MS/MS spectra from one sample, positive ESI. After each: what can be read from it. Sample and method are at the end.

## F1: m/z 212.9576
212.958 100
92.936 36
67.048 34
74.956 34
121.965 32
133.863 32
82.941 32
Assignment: Reads as inorganic or metal-containing ion. Confidence 0.65. Retention 2.6 min. Collision energy 35.

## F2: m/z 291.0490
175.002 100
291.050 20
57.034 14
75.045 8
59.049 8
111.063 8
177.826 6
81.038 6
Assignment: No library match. Tentative formulas, best first: C8H12N4O6P+ 0.79. Top candidate: [M+H]+ of C8H11N4O6P. Assuming C8H12N4O6P+: fragments: 75.045 C3H7O2+, 59.049 C3H7O+, 57.034 C3H5O+. The spectrum may be mixed. Retention 2.6 min. Collision energy 35.

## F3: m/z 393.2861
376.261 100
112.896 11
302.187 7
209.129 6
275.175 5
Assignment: [M+NH4]+ of C21H33N3O3; best candidate, uncertain: CC(C)(C)C(=O)Nc1cc(NC(=O)C(C)(C)C)cc(NC(=O)C(C)(C)C)c1. Class: Benzene and substituted derivatives. This scan alone may not settle the call. Confidence 0.55. The spectrum may be mixed. Retention 2.6 min. Collision energy 35.
Possible structures for C21H33N3O3 [M+NH4]+ (probability): CC(C)(C)C(=O)Nc1cc(NC(=O)C(C)(C)C)cc(NC(=O)C(C)(C)C)c1, p=0.55 | other, p=0.45
Annotated peaks: 209.129 C11H17N2O2+ | 376.261 C21H34N3O3+ (loss of NH3)

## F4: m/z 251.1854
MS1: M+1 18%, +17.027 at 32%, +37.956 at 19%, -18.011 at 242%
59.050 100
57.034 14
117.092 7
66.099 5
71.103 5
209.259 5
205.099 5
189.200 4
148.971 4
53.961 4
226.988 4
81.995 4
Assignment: Tentatively Tetrapropylene glycol, CC(O)COC(C)COC(C)COC(C)CO or a related isomer (C12H26O5, [M+H]+). Class: Organooxygen compounds. Confidence 0.51. Retention 2.6 min. Collision energy 35.
Possible structures for C12H26O5 [M+H]+ (probability): Tetrapropylene glycol, CC(O)COC(C)COC(C)COC(C)CO, p=0.37 | CC(O)COCC(C)OC(C)COCC(C)O, p=0.07 | 1-[2-[2-(2-hydroxypropoxy)propoxy]propoxy]propan-2-ol, CC(O)COCC(C)OCC(C)OCC(C)O, p=0.06 | 3-[3-[3-(3-hydroxypropoxy)propoxy]propoxy]propan-1-ol, OCCCOCCCOCCCOCCCO, p=0.04 | other, p=0.46
Annotated peaks: 57.034 C3H5O+ | 59.050 C3H7O+ | 117.092 C6H13O2+

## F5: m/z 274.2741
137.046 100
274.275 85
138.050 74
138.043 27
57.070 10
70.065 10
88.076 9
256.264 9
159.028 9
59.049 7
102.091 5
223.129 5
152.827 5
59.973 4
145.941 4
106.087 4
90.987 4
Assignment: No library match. No formula scored well. The spectrum may be mixed. Retention 2.6 min. Collision energy 35.

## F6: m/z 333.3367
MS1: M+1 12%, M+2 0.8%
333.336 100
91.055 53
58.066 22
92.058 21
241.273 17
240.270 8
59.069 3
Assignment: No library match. No formula scored well. Retention 2.6 min. Collision energy 35.

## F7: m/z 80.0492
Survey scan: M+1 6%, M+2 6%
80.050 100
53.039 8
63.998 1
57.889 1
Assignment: Tentative composition C5H6N+. May be an in-source fragment. Confidence 0.64. Retention 2.6 min. Collision energy 35.
Annotated peaks: 53.039 C4H5+ (loss of HCN) | 80.050 C5H6N+ (precursor)

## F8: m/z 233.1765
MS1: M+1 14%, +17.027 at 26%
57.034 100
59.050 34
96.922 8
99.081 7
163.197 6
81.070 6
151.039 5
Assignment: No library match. No formula scored well. Retention 2.6 min. Collision energy 35.

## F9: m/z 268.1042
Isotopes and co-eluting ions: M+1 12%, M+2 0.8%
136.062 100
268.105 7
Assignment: Likely Adenosine, Nc1ncnc2c1ncn2C1OC(CO)C(O)C1O (C10H13N5O4, [M+H]+). This scan alone may not settle the call. Confidence 0.73. Retention 2.6 min. Collision energy 35.
Possible structures for C10H13N5O4 [M+H]+ (probability): Adenosine, Nc1ncnc2c1ncn2C1OC(CO)C(O)C1O, p=0.73 | other, p=0.27
Annotated peaks: 136.062 C5H6N5+ protonated adenine | 268.105 C10H14N5O4+ (precursor)

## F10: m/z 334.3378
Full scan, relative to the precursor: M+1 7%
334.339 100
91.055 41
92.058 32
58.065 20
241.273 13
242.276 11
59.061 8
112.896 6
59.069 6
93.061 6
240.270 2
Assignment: Tentative composition C23H42N+. What was isolated is the M+2 isotope of that ion. Retention 2.6 min. Collision energy 35.

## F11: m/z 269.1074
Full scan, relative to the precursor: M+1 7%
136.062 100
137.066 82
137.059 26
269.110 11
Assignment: Likely Adenosine, Nc1ncnc2c1ncn2C1OC(CO)C(O)C1O (C10H13N5O4, [M+H]+). What was isolated is the M+1 isotope of that ion. Confidence 0.73. Retention 2.6 min. Collision energy 35.

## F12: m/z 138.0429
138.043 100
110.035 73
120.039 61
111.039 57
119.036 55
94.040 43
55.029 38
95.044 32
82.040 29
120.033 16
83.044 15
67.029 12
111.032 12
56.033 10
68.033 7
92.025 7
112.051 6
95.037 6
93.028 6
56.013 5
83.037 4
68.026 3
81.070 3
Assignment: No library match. No formula scored well. The spectrum may be mixed. Retention 2.7 min. Collision energy 35.

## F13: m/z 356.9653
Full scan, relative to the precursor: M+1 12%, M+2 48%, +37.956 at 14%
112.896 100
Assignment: Reads as inorganic or metal-containing ion. Confidence 0.65. Retention 2.7 min. Collision energy 35.

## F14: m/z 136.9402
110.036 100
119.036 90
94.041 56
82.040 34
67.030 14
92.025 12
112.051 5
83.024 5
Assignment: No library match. No formula scored well. The spectrum may be mixed. Retention 2.7 min. Collision energy 35.

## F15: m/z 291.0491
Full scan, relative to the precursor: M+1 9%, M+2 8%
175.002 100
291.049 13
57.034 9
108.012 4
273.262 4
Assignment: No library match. Tentative formulas, best first: C8H12N4O6P+ 0.59. Top candidate: [M+H]+ of C8H11N4O6P. Retention 2.7 min. Collision energy 35.

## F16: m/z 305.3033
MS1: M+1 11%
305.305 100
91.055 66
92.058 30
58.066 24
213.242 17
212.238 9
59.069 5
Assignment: Benzododecinium, CCCCCCCCCCCC[N+](C)(C)Cc1ccccc1 or a close isomer (C21H38N, [M]+). Class: Benzene and substituted derivatives. What was isolated is the M+1 isotope of that ion. Confidence 0.90. Retention 2.7 min. Collision energy 35.

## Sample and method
Sample origin: Vibrio cholerae
Instrument: Thermo Fusion Orbitrap
Strain: N16961 background
Material: bacterial cells
Method: hilic pos
Study: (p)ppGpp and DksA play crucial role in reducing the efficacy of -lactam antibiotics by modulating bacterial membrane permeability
